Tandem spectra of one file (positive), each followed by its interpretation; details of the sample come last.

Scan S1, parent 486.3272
strong (>30%): 103.076 [C5H11O2+]
medium (5-30%): 89.060 [C4H9O2+] 104.079 117.091 [C6H13O2+] 147.102 [C7H15O3+] 486.327 [precursor]
weak (<5%): 87.045 131.107 133.086 148.105
Result: Tentatively C=CCOCCOCCOCCOCCOCCOCCOCCOCCOCCOC (C22H44O10, [M+NH4]+). Class: Organooxygen compounds. tR 228 s.
Ranked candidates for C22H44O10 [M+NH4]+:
- C=CCOCCOCCOCCOCCOCCOCCOCCOCCOCCOC, p=58%
- something else, p=42%

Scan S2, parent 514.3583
strong (>30%): 103.076 [C5H11O2+] 147.102 [C7H15O3+] 514.358 [precursor]
medium (5-30%): 89.060 [C4H9O2+] 107.071 [C4H11O3+] 155.070 173.081 217.107 [C10H17O5+] 219.076 281.113
Result: Best ion formula, uncertain: C24H52NO10+. This ion alone may not settle the call. tR 228 s.

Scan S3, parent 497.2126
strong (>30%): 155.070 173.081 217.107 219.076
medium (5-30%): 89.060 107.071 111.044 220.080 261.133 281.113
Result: Probably not a sample metabolite as such: magnesium adduct ion, MgC17H37N4O9S+. tR 228 s.

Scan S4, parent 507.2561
strong (>30%): 507.257 [precursor]
weak (<5%): 103.077 [C5H11O2+] 111.045 [C6H7O2+] 123.092 155.071 173.083 451.252
Result: Tentatively C=CCOCCOCCOCCOCCOCCOCCOCCOCCOCCOC (C22H44O10, [M+K]+). This ion alone may not settle the call. tR 229 s.

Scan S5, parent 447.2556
strong (>30%): 447.256 [precursor]
medium (5-30%): 89.060 [C4H9O2+] 103.076 [C5H11O2+] 133.086 147.102 [C7H15O3+]
weak (<5%): 104.079 155.071 169.084 [C7H14NaO3+] 185.078 [C7H14NaO4+] 407.225
Result: Likely formula C20H40O9 ([M+Na]+, ion C20H40NaO9+). tR 229 s.

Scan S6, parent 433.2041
strong (>30%): 155.070
medium (5-30%): 83.050 [C5H7O+] 111.044 [C6H7O2+] 156.074 173.081 217.107 [C10H17O5+] 233.053 [C5H13O10+] 333.142 389.180 [C18H29O9+ (C2H4O lost)] 433.203
Result: Tentatively 1,4,7,14,17,20-hexaoxacyclohexacosane-8,13,21,26-tetrone, O=C1CCCCC(=O)OCCOCCOC(=O)CCCCC(=O)OCCOCCO1 (C20H32O10, [M+H]+). tR 229 s.
Ranked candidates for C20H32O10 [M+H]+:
- 1,4,7,14,17,20-hexaoxacyclohexacosane-8,13,21,26-tetrone, O=C1CCCCC(=O)OCCOCCOC(=O)CCCCC(=O)OCCOCCO1, p=66%
- something else, p=34%

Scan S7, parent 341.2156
strong (>30%): 89.060 [C4H9O2+] 103.076 [C5H11O2+] 133.086
medium (5-30%): 104.079 147.102 [C7H15O3+ (C8H18O5 lost)] 177.112 [C8H17O4+ (C7H16O4 lost)]
weak (<5%): 87.045 90.063 134.089 149.071
Result: [M+H]+ of C15H32O8; a weak lead is COCCOCCOCCOCCOCCOCCOCCO or something close to it. Class: Organooxygen compounds. tR 229 s.
Ranked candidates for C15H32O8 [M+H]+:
- COCCOCCOCCOCCOCCOCCOCCO, p=50%
- something else, p=50%

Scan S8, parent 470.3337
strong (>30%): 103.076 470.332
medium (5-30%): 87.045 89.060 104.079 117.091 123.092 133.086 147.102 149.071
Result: Low-mass fragments fit 89.060 C4H9O2+, 87.045 C4H7O2+. tR 230 s.

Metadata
Sample origin: Homo sapiens
Acquired on: Q Exactive
Study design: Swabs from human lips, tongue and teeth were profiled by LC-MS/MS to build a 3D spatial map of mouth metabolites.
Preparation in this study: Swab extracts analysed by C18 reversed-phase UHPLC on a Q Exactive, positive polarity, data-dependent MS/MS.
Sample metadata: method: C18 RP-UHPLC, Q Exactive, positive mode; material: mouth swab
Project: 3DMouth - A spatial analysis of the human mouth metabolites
